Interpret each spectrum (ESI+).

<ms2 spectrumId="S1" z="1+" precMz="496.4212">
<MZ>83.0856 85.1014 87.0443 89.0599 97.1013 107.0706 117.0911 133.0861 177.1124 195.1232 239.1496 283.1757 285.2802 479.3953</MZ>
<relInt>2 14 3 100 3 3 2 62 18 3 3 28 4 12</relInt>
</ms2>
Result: Likely formula C26H54O7 ([M+NH4]+, ion C26H58NO7+). Class: Organooxygen compounds. Retention time: 785 s.
Assigned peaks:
  m/z 85.1014 C6H13+
  m/z 283.1757 C12H27O7+
  m/z 479.3953 C26H55O7+ (NH3 lost)
Chance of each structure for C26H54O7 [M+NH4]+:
  3,6,9,12,15,18-Hexaoxadotriacontan-1-ol, CCCCCCCCCCCCCCOCCOCCOCCOCCOCCOCCO 30%
  CCCCCCCCCCCCC(C)OCCOCCOCCOCCOCCOCCO (in silico) 7%
  other 63%

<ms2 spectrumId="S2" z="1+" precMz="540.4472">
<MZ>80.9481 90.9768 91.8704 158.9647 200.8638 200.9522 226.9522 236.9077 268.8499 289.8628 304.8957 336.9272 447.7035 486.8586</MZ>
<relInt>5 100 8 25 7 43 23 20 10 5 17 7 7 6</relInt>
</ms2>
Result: Composition C28H62NO8+; not identified further. This scan alone may not settle the call. Much of the strong signal is not assigned to this ion. Retention time: 786 s.

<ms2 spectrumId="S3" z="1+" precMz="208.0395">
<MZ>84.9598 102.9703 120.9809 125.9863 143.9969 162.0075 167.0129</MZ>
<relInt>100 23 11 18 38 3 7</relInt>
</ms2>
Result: Probably not a sample metabolite as such: calcium adduct ion, CaC7H10N3O2+. Retention time: 789 s.

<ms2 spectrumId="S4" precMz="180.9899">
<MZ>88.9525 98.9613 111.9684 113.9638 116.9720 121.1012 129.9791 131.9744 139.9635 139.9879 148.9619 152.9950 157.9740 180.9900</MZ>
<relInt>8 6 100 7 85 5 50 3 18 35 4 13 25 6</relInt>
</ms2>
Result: Reads as inorganic or metal-containing ion. Retention time: 790 s.

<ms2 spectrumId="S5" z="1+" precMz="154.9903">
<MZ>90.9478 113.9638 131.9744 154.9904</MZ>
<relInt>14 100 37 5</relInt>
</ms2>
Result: Reads as inorganic or metal-containing ion. Retention time: 793 s.

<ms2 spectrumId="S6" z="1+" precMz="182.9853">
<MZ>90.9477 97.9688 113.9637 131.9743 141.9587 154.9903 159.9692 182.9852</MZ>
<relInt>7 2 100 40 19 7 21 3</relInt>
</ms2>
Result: Reads as inorganic or metal-containing ion. Retention time: 793 s.

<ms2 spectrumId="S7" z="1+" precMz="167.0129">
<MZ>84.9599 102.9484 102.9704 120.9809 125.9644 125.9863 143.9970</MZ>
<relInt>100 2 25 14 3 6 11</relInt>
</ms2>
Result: Reads as inorganic or metal-containing ion. Retention time: 794 s.

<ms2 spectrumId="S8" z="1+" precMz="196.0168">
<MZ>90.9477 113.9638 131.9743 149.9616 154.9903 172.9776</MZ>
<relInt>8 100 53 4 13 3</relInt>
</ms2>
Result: Reads as inorganic or metal-containing ion. Retention time: 794 s.

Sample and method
Source given for the study: environmental samples
Acquired on: Q Exactive
Preparation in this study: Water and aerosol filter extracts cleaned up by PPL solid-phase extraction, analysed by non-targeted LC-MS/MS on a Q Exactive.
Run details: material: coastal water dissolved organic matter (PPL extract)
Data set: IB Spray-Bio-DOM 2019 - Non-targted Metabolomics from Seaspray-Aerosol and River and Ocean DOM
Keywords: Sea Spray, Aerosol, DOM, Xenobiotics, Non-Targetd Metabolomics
